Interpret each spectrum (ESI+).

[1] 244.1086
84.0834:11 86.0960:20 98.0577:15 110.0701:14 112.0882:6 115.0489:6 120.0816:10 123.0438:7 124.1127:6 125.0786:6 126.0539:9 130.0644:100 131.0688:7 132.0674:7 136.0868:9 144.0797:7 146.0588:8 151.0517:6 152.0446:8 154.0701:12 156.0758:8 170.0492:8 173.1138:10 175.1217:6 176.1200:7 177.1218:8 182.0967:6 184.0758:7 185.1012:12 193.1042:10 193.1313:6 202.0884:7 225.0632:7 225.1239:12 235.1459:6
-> Tentative composition C13H14N3O2+. Confidence 0.59. tR 105 s.
Peak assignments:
  184.0758 C12H10NO+ (CH4N2O lost)
  156.0758 C6H10N3O2+ (C7H4 lost)
  152.0446 C6H6N3O2+ (C7H8 lost)
  146.0588 C9H8NO+ (C4H6N2O lost)
  144.0797 C10H10N+
  136.0868 C7H10N3+
  130.0644 C9H8N+
  126.0539 C6H8NO2+
  123.0438 C7H7O2+
  115.0489 C4H7N2O2+
  110.0701 C5H8N3+

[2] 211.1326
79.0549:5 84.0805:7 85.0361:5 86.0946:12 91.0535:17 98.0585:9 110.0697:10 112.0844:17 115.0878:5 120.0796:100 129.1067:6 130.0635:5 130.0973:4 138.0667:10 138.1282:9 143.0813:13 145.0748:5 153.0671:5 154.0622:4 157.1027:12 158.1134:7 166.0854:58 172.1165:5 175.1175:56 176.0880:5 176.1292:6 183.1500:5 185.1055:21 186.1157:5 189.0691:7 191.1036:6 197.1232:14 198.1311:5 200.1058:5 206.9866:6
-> By mass alone: 91.0535 C7H7+, 79.0549 C6H7+. Often a marker: 91.0535 (benzyl or tropylium); isomers are possible. tR 103 s.

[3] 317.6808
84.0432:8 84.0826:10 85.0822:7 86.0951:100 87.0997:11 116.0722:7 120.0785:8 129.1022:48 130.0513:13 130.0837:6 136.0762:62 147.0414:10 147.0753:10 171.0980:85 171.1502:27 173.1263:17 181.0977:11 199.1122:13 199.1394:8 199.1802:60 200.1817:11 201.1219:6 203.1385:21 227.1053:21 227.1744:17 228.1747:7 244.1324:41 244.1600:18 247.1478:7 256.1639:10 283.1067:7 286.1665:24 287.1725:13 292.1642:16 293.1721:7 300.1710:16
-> By mass alone: 86.0951 C5H12N+. Often a marker: 86.0951 (leucine or isoleucine immonium); isomers are possible. tR 103 s.

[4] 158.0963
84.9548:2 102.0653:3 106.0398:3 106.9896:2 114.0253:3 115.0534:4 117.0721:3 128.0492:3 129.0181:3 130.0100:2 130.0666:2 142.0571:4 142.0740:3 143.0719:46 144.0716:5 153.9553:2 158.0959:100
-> Likely formula C11H11N ([M+H]+, ion C11H12N+). This scan alone may not settle the call. Confidence 0.90. tR 103 s.
Structure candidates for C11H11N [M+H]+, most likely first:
  2,6-Dimethylquinoline, Cc1ccc2nc(C)ccc2c1: 0.17
  none of these: 0.83
Peak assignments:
  158.0959 C11H12N+ (precursor)
  143.0719 C10H9N+•
  128.0492 C9H6N+ (C2H6 lost)
  115.0534 C9H7+ (C2H5N lost)

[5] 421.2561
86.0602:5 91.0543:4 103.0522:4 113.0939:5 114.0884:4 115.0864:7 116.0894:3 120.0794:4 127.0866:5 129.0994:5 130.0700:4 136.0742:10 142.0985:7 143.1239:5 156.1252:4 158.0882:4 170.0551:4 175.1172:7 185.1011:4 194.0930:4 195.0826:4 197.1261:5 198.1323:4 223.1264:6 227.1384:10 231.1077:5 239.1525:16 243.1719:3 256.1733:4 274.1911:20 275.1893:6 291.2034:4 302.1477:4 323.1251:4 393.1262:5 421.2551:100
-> By mass alone: 127.0866 C6H11N2O+, 115.0864 C5H11N2O+, 91.0543 C7H7+, 86.0602 C4H8NO+. Often a marker: 91.0543 (benzyl or tropylium); isomers are possible. tR 104 s.

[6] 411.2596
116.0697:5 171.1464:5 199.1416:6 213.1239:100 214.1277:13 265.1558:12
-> [M+H]+ of C20H34N4O5; probably CC(C)C(N)C(=O)NC(C(=O)N1CCCC1C(=O)N1CCCC1C(=O)O)C(C)C or a near isomer. Class: Polypeptides. Confidence 0.74. tR 103 s.
Structure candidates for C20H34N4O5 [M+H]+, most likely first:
  CC(C)C(N)C(=O)NC(C(=O)N1CCCC1C(=O)N1CCCC1C(=O)O)C(C)C: 0.74
  none of these: 0.26
Peak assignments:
  213.1239 C13H15N3+•
  199.1416 C10H19N2O2+
  116.0697 C5H10NO2+

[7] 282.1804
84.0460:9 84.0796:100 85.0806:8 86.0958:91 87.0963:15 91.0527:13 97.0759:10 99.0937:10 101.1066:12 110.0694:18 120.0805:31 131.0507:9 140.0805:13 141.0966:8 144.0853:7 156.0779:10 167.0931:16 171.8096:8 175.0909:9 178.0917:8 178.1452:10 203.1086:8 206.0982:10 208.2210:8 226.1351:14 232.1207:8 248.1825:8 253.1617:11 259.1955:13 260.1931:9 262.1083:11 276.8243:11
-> By mass alone: 140.0805 C6H10N3O+, 101.1066 C5H13N2+, 97.0759 C5H9N2+, 86.0958 C5H12N+, 84.0796 C5H10N+. Often a marker: 86.0958 (leucine or isoleucine immonium), 84.0796 (lysine or pipecolate immonium); isomers are possible. tR 104 s.

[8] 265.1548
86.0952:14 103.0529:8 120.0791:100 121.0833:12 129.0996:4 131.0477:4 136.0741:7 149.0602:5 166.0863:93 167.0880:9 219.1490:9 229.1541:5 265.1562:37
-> [M+H]+ of C14H20N2O3; a weak lead is 2-(5-aminopentanoylamino)-3-phenylpropanoic acid, NCCCCC(=O)NC(Cc1ccccc1)C(=O)O or something close to it. Class: Carboxylic acids and derivatives. Confidence 0.51. tR 101 s.
Structure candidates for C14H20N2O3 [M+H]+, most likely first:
  2-(5-aminopentanoylamino)-3-phenylpropanoic acid, NCCCCC(=O)NC(Cc1ccccc1)C(=O)O: 0.23
  2-(4-aminopentanoylamino)-3-phenylpropanoic acid, CC(N)CCC(=O)NC(Cc1ccccc1)C(=O)O: 0.11
  2-[(4-amino-2-methylbutanoyl)amino]-3-phenylpropanoic acid, CC(CCN)C(=O)NC(Cc1ccccc1)C(=O)O: 0.04
  none of these: 0.62
Peak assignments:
  265.1562 C14H21N2O3+ (precursor)
  219.1490 C13H19N2O+ (CH2O2 lost)
  166.0863 C9H12NO2+ (C5H9NO lost)
  136.0741 C8H10NO+
  131.0477 C9H7O+
  103.0529 C8H7+
  86.0952 C5H12N+

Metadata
Mass spectrometer: maXis
Run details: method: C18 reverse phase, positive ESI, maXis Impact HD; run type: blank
Study: HMP cultures full set
